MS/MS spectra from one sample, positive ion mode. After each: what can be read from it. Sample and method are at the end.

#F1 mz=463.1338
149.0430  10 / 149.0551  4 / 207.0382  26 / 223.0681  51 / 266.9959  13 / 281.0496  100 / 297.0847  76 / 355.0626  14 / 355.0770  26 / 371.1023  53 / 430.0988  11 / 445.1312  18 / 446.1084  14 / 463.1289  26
Reads as siloxane background ion. RT 2.1 min.

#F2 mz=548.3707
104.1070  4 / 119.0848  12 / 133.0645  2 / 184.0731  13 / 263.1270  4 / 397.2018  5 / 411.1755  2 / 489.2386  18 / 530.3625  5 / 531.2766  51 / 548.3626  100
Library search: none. No formula scored well. Low-mass fragments fit 119.0848 C9H11+, 104.1070 C5H14NO+. RT 1.9 min.

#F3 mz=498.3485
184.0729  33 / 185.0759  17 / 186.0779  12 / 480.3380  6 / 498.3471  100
Tentative composition C24H51NO7P+. What was isolated is the M+2 isotope of that ion. RT 1.5 min.

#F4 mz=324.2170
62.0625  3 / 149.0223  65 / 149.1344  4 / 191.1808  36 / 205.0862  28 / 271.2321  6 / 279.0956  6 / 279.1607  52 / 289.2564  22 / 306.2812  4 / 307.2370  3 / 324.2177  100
Tentative composition C18H30NO4+. RT 2.0 min.

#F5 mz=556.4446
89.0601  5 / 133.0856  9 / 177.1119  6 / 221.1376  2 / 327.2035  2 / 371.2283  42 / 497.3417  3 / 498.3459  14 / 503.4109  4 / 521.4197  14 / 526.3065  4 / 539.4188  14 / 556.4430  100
[M+NH4]+ of C28H58O9; a weak lead is Octaethylene glycol monododecyl ether, CCCCCCCCCCCCOCCOCCOCCOCCOCCOCCOCCOCCO or something close to it. RT 1.6 min.
Structure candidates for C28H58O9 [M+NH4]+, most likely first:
Octaethylene glycol monododecyl ether, CCCCCCCCCCCCOCCOCCOCCOCCOCCOCCOCCOCCO (0.60)
CCCCCCCCCCC(C)OCCOCCOCCOCCOCCOCCOCCOCCO (in silico) (0.03)
none of these (0.37)
Peak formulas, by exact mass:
89.0601 C4H9O2+
133.0856 C6H13O3+
177.1119 C8H17O4+
221.1376 C10H21O5+
327.2035 C14H31O8+
371.2283 C16H35O9+
539.4188 C28H59O9+ (loss of NH3)
556.4430 C28H62NO9+ (precursor)

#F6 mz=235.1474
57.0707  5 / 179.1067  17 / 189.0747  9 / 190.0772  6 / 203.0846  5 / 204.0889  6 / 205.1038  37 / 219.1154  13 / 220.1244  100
Tentative composition C18H19+. Possibly formed in the source. RT 1.9 min.
Peak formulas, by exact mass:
57.0707 C4H9+
220.1244 C17H16+•

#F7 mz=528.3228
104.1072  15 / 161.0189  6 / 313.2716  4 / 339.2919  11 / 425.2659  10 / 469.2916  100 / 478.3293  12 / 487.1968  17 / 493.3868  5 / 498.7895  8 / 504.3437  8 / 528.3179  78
Tentatively the lipid LPS 18:0 (C24H48NO9P, [M+H]+). What was isolated is the M+2 isotope of that ion. RT 1.8 min.

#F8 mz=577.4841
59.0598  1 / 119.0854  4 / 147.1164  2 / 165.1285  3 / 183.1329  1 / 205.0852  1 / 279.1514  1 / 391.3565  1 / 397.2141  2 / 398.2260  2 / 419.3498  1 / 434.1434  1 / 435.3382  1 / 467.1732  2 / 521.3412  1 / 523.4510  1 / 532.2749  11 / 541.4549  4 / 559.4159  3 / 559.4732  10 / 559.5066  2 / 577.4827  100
C36H65O5+; most likely C36H64O5 as [M+H]+. No structure assigned. RT 2.0 min.

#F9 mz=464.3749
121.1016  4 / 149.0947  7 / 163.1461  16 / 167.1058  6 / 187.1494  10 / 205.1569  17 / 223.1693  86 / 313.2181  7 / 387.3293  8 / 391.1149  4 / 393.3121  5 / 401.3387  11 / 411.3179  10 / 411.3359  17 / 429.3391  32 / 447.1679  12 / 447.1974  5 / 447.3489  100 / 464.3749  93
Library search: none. Ranked ion formulas (unconfirmed): C28H50NO4+ (42% of fragment height). Assuming C28H50NO4+: assigned ions: 447.3489 C28H47O4+, 429.3391 C28H45O3+, 223.1693 C14H23O2+, 121.1016 C9H13+. Mass differences fit NH3 to 447.3489, H2O + NH3 to 429.3391. RT 1.6 min.

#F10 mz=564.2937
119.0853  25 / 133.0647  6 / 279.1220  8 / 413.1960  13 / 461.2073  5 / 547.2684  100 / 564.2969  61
Tentative composition C33H42NO7+. RT 1.5 min.
Peak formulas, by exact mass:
119.0853 C9H11+
133.0647 C9H9O+
279.1220 C15H19O5+
413.1960 C24H29O6+
547.2684 C33H39O7+ (loss of NH3)
564.2969 C33H42NO7+ (precursor)

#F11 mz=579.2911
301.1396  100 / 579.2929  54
The ion is C32H44NaO8+. This scan alone may not settle the call. RT 2.0 min.

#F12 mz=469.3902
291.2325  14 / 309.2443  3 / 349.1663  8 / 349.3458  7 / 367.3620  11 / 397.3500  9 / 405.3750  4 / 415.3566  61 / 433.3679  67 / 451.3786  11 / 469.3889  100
C28H53O5+; most likely C28H52O5 as [M+H]+. No structure assigned. RT 1.5 min.
Peak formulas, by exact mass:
309.2443 C19H33O3+
349.3458 C24H45O+
405.3750 C27H49O2+ (loss of CH2O2 + H2O)
415.3566 C28H47O2+ (loss of 3 H2O)
433.3679 C28H49O3+ (loss of 2 H2O)
451.3786 C28H51O4+ (loss of H2O)
469.3889 C28H53O5+ (precursor)

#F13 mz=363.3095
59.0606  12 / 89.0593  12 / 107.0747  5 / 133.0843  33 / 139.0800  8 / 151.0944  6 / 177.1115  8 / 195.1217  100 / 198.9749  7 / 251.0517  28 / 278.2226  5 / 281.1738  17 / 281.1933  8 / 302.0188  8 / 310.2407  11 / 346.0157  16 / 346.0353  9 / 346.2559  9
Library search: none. No formula scored well. Low-mass fragments fit 89.0593 C4H9O2+, 59.0606 C2H7N2+. RT 1.8 min.

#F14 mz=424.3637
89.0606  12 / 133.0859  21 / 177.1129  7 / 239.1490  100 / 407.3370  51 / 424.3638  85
Likely Laureth-5, CCCCCCCCCCCCOCCOCCOCCOCCOCCO or a close isomer (C22H46O6, [M+NH4]+). Likely class: Organooxygen compounds. RT 1.8 min.
Structure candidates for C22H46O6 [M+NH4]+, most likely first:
Laureth-5, CCCCCCCCCCCCOCCOCCOCCOCCOCCO (0.78)
CCCCCCCCCCC(C)OCCOCCOCCOCCOCCO (0.04)
none of these (0.18)
Peak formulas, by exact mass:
239.1490 C10H23O6+
407.3370 C22H47O6+ (loss of NH3)
424.3638 C22H50NO6+ (precursor)

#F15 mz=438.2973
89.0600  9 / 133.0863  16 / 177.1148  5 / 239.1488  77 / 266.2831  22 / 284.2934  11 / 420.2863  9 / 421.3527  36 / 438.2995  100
Tentative composition C21H45NO6P+. RT 2.0 min.

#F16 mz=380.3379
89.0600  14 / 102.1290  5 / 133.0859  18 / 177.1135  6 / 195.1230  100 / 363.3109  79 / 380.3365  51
Likely 3,6,9,12-Tetraoxatetracosan-1-ol, CCCCCCCCCCCCOCCOCCOCCOCCO or a close isomer (C20H42O5, [M+NH4]+). RT 1.8 min.
Structure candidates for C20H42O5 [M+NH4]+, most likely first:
3,6,9,12-Tetraoxatetracosan-1-ol, CCCCCCCCCCCCOCCOCCOCCOCCO (0.79)
2-[2-[2-[2-(3-methylundecoxy)ethoxy]ethoxy]ethoxy]ethanol, CCCCCCCCC(C)CCOCCOCCOCCOCCO (0.04)
none of these (0.17)
Peak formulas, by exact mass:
195.1230 C8H19O5+
363.3109 C20H43O5+ (loss of NH3)
380.3365 C20H46NO5+ (precursor)

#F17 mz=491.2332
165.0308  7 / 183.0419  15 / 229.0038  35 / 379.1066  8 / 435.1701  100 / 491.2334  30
Tentative composition C23H41O7P2+. Likely class: Benzene and substituted derivatives. RT 1.8 min.
Peak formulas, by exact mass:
165.0308 C5H10O4P+
229.0038 C5H11O6P2+
379.1066 C15H25O7P2+
435.1701 C19H33O7P2+ (loss of C4H8)
491.2334 C23H41O7P2+ (precursor)

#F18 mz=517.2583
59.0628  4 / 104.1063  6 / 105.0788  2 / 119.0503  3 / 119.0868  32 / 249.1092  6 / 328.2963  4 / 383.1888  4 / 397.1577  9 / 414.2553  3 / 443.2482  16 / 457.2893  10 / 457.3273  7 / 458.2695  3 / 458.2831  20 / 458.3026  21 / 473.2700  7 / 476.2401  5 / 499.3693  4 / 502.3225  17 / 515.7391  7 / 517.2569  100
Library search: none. No formula scored well. Mass differences fit CO2 to 473.2700. Low-mass fragments fit 104.1063 C5H14NO+. Possible markers: 104.1063 (choline). RT 2.0 min.

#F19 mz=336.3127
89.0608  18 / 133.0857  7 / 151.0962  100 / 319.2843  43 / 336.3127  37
Likely Triethylene Glycol Monododecyl Ether, CCCCCCCCCCCCOCCOCCOCCO or a close isomer (C18H38O4, [M+NH4]+). RT 1.8 min.
Structure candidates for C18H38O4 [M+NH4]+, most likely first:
Triethylene Glycol Monododecyl Ether, CCCCCCCCCCCCOCCOCCOCCO (0.80)
2-[2-[2-(10-methylundecoxy)ethoxy]ethoxy]ethanol, CC(C)CCCCCCCCCOCCOCCOCCO (0.03)
none of these (0.17)
Peak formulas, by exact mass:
151.0962 C6H15O4+
319.2843 C18H39O4+ (loss of NH3)
336.3127 C18H42NO4+ (precursor)

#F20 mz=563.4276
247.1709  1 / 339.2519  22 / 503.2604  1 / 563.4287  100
Tentative composition C32H60NaO6+. This ion alone may not settle the call. RT 1.9 min.

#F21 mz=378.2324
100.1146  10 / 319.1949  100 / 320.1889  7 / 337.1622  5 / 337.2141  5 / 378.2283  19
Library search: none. No formula scored well. RT 2.0 min.

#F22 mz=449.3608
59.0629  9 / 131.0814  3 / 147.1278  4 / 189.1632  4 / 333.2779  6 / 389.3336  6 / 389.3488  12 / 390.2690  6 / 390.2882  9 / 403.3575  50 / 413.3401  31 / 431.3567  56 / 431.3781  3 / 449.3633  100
Tentative composition C28H49O4+. This ion alone may not settle the call. RT 2.0 min.

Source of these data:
Run type: pooled QC
Title: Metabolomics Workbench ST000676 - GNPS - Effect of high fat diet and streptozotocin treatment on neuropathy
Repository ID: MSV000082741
